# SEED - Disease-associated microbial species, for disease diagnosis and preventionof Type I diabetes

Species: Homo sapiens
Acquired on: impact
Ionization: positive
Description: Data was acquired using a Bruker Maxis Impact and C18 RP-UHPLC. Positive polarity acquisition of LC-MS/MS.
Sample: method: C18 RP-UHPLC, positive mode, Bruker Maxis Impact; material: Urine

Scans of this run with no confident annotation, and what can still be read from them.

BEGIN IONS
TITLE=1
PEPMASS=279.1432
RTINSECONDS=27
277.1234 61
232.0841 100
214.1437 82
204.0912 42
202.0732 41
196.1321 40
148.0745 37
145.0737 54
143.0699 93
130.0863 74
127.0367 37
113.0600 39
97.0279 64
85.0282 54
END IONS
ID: Formula: undetermined. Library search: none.

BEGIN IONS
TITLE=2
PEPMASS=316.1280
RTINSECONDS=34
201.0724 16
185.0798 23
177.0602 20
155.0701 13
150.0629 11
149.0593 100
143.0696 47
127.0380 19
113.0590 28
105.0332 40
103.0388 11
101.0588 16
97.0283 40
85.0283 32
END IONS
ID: Ion formula probably C18H19O5+. What was isolated is the M+1 isotope of that ion. Estimated probability 0.56.

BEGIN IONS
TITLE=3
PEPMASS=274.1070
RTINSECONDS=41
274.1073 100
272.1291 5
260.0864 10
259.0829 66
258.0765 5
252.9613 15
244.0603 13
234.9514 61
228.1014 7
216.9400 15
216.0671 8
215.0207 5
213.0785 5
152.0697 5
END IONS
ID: Ion formula probably C15H16NO4+.

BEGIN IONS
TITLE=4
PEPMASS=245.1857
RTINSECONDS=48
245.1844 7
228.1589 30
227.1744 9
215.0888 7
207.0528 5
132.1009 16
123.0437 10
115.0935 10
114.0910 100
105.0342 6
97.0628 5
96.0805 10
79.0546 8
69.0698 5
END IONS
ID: [M+H]+ of C12H24N2O3; best candidate, uncertain: N-(6-aminohexanoyl)-6-aminohexanoic acid, NCCCCCC(=O)NCCCCCC(=O)O. Class: Fatty Acyls. Estimated probability 0.69.
Candidates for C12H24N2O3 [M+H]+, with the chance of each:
  N-(6-aminohexanoyl)-6-aminohexanoic acid, NCCCCCC(=O)NCCCCCC(=O)O 0.69
  not listed 0.31
Annotated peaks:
  69.0698 C5H9+
  79.0546 C6H7+
  96.0805 C6H10N+
  97.0628 C6H9O+
  105.0342 C7H5O+
  114.0910 C6H12NO+
  123.0437 C7H7O2+
  132.1009 C6H14NO2+
  227.1744 C12H23N2O2+
  228.1589 C12H22NO3+
  245.1844 C12H25N2O3+ precursor

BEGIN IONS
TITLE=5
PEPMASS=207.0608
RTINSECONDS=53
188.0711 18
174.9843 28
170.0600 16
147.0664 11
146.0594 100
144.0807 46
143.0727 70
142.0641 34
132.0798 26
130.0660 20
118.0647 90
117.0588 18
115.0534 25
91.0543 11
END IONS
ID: Ion formula probably C10H11N2OS+. This spectrum alone may not be enough to confirm it. Estimated probability 0.63.
Annotated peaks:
  91.0543 C7H7+
  115.0534 C9H7+
  118.0647 C8H8N+
  130.0660 C9H8N+
  132.0798 C9H10N+
  142.0641 C10H8N+
  144.0807 C10H10N+
  146.0594 C9H8NO+

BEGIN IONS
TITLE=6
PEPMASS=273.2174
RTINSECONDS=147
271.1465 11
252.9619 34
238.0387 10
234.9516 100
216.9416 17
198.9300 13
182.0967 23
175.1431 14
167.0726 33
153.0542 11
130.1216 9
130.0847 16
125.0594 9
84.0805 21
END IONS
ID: By mass alone: 84.0805 C5H10N+. Often a marker: 84.0805 (lysine or pipecolate immonium); isomers are possible. Formula: undetermined. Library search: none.

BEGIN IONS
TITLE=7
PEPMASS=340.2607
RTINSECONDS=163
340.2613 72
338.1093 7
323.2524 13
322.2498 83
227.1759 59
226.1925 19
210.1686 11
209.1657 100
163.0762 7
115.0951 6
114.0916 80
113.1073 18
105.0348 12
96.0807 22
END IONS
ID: Likely O=C1CCCCCNC(=O)CCCCCNC(=O)CCCCCN1 (C18H33N3O3, [M+H]+). Estimated probability 0.72.
Candidates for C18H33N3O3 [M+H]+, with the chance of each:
  O=C1CCCCCNC(=O)CCCCCNC(=O)CCCCCN1 0.72
  not listed 0.28
Annotated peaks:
  96.0807 C6H10N+
  105.0348 C7H5O+
  113.1073 C6H13N2+
  114.0916 C6H12NO+
  163.0762 C10H11O2+
  209.1657 C12H21N2O+
  226.1925 C12H24N3O+
  227.1759 C12H23N2O2+
  322.2498 C18H32N3O2+
  340.2613 C18H34N3O3+ precursor

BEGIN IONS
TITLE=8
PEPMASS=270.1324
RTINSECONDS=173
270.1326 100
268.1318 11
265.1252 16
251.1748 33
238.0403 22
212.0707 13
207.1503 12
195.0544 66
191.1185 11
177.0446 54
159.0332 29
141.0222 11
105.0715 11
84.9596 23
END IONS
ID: Ion formula probably C13H20NO5+. This scan alone may not settle the call. Much of the strong signal is not assigned to this ion.

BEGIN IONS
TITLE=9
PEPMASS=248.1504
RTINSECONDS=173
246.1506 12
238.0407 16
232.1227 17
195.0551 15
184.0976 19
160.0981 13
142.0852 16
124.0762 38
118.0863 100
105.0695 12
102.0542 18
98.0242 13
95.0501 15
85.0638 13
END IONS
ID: Ion formula probably C11H22NO5+. Estimated probability 0.80.
Candidates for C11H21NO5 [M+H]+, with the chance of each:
  CC(C)(CO)C(O)C(=O)NCCC(=O)CCO 0.16
  CCOC(=O)CCNC(=O)C(O)C(C)(C)CO 0.06
  not listed 0.78
Annotated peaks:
  85.0638 C5H9O+
  95.0501 C6H7O+
  98.0242 C4H4NO2+
  102.0542 C4H8NO2+
  105.0695 C8H9+
  118.0863 C5H12NO2+
  124.0762 C7H10NO+
  142.0852 C7H12NO2+
  160.0981 C7H14NO3+
  184.0976 C9H14NO3+

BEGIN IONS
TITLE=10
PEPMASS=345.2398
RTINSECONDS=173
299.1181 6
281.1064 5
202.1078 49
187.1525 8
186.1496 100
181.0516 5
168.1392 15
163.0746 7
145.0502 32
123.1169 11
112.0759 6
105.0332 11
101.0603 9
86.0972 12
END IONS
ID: Likely formula C17H32N2O5 ([M+H]+, ion C17H33N2O5+). This scan alone may not settle the call. Estimated probability 0.74.
Annotated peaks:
  86.0972 C5H12N+
  101.0603 C5H9O2+
  105.0332 C7H5O+
  112.0759 C6H10NO+
  123.1169 C9H15+
  145.0502 C6H9O4+
  163.0746 C10H11O2+
  168.1392 C10H18NO+
  186.1496 C10H20NO2+
  202.1078 C9H16NO4+

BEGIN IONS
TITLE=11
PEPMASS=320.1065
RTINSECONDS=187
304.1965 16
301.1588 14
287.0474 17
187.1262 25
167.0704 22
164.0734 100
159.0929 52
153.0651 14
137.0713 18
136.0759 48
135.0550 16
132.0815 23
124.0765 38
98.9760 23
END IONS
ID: Tentative formulas, best first: C15H18N3O3S+, score 0.72. The first would be C15H17N3O3S as [M+H]+. Under C15H18N3O3S+: peaks explained: 167.0704 C9H11O3+, 153.0651 C7H9N2O2+, 137.0713 C7H9N2O+, 136.0759 C8H10NO+, 135.0550 C7H7N2O+, 132.0815 C9H10N+, 124.0765 C7H10NO+. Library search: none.

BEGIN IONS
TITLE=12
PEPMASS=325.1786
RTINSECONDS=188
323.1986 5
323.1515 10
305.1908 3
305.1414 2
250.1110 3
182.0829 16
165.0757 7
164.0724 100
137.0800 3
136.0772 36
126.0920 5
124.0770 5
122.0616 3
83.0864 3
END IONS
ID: Ion formula probably C16H25N2O5+. This spectrum alone may not be enough to confirm it. Much of the strong signal is not assigned to this ion.

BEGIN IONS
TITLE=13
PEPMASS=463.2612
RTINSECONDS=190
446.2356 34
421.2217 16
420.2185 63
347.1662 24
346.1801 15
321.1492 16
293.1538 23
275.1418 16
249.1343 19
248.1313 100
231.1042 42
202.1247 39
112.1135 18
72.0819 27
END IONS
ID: Precursor loses NH3 to 446.2356. By mass alone: 112.1135 C7H14N+, 72.0819 C4H10N+. Tentative formulas, best first: C25H39N2O4S+, score 0.44; C20H39N4O6S+, score 0.10. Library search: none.

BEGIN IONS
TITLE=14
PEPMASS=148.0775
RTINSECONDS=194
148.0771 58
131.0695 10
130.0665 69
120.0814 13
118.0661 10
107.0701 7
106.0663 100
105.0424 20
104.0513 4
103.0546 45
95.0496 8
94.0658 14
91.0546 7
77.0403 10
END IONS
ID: Ion formula probably C9H10NO+. This scan alone may not settle the call. Estimated probability 0.87.
Annotated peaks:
  77.0403 C6H5+
  91.0546 C7H7+
  94.0658 C6H8N+
  95.0496 C6H7O+
  103.0546 C8H7+
  106.0663 C7H8N+
  118.0661 C8H8N+
  120.0814 C8H10N+
  130.0665 C9H8N+
  148.0771 C9H10NO+ precursor

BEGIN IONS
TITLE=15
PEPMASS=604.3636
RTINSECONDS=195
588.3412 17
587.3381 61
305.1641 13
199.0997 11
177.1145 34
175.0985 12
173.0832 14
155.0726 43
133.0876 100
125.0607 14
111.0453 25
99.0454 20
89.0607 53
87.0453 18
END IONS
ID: Precursor loses NH3 to 587.3381. By mass alone: 111.0453 C6H7O2+, 99.0454 C5H7O2+, 89.0607 C4H9O2+, 87.0453 C4H7O2+. Often a marker: 89.0607 (polyethylene glycol unit); isomers are possible. Tentative formulas, best first: C30H55NO9P+, score 0.19. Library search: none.

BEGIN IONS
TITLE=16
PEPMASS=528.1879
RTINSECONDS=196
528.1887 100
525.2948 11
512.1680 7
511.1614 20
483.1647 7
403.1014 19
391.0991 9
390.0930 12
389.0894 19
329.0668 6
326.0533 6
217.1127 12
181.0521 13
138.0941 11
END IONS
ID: Precursor loses NH3 to 511.1614, CH3NO to 483.1647. Formula: undetermined. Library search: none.

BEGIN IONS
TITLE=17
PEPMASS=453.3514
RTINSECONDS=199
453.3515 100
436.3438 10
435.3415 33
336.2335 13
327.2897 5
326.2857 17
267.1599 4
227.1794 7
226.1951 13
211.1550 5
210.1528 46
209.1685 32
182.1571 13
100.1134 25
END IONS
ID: Precursor loses H2O to 435.3415. By mass alone: 100.1134 C6H14N+. Formula: undetermined. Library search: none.

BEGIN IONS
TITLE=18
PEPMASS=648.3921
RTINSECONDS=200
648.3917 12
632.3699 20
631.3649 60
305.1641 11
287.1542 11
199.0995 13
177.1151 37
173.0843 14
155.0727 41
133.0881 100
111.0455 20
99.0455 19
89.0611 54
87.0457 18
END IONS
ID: Precursor loses NH3 to 631.3649. By mass alone: 111.0455 C6H7O2+, 99.0455 C5H7O2+, 89.0611 C4H9O2+, 87.0457 C4H7O2+. Often a marker: 89.0611 (polyethylene glycol unit); isomers are possible. Formula: undetermined. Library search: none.

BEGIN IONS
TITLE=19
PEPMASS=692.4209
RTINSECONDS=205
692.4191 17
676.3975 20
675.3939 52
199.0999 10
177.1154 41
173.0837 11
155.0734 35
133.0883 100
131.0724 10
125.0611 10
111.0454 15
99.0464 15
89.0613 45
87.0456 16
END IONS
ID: Precursor loses NH3 to 675.3939. By mass alone: 125.0611 C7H9O2+, 111.0454 C6H7O2+, 89.0613 C4H9O2+, 87.0456 C4H7O2+. Often a marker: 89.0613 (polyethylene glycol unit); isomers are possible. Formula: undetermined. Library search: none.

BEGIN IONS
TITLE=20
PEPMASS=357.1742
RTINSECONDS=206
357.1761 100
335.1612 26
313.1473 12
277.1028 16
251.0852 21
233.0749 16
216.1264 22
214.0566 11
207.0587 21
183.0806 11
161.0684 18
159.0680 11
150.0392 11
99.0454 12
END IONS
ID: By mass alone: 99.0454 C5H7O2+. Formula: undetermined. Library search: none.

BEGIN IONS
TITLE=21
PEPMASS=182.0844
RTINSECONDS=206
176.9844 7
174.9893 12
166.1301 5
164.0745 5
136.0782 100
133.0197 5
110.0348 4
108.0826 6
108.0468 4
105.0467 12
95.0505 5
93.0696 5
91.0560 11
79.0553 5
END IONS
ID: Precursor loses CH2O2 to 136.0782. By mass alone: 95.0505 C6H7O+. Tentative formulas, best first: C6H16NO3S+, score 0.32. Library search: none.

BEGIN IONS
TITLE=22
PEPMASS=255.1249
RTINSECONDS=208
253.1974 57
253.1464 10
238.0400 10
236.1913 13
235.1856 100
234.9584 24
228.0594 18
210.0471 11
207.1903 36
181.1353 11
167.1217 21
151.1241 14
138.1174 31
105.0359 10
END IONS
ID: Ion formula probably C13H19O5+. This scan alone may not settle the call. Much of the strong signal is not assigned to this ion.

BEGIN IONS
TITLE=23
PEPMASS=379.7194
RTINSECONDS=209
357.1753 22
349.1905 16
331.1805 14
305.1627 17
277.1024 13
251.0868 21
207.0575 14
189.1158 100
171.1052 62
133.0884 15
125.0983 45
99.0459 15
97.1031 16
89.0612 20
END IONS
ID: By mass alone: 89.0612 C4H9O2+. Often a marker: 89.0612 (polyethylene glycol unit); isomers are possible. Formula: undetermined. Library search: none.

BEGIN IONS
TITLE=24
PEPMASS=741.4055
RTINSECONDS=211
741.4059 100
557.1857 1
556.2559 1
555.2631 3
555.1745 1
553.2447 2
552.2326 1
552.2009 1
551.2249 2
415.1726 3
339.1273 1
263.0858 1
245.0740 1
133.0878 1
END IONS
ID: Formula: undetermined. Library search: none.

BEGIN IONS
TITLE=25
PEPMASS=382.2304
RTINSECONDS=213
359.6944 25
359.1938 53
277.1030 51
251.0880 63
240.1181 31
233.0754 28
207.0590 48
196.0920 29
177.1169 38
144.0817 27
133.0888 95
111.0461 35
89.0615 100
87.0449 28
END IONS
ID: By mass alone: 87.0449 C4H7O2+. Formula: undetermined. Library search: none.

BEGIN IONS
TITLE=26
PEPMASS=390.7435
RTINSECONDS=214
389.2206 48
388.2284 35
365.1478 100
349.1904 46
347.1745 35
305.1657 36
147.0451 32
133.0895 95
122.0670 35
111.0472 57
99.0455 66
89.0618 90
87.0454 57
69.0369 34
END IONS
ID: By mass alone: 99.0455 C5H7O2+, 87.0454 C4H7O2+. Formula: undetermined. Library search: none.

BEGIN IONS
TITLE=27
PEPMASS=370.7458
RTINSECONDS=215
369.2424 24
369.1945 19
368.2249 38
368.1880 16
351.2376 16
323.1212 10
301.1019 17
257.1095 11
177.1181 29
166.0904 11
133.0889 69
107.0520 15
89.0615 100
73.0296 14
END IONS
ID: By mass alone: 73.0296 C3H5O2+. Formula: undetermined. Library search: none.

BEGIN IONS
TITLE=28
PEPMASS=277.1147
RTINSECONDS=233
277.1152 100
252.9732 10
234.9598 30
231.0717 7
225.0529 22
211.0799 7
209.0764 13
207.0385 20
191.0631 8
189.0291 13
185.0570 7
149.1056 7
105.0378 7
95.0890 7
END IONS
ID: Precursor loses C2H6O to 231.0717. Formula: undetermined. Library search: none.

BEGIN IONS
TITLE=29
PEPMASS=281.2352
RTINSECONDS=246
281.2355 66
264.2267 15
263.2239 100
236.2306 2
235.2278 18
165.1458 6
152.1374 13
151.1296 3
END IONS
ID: Precursor loses H2O to 263.2239, CH2O2 to 235.2278. Tentative formulas, best first: C15H29N4O+, score 0.11. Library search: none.
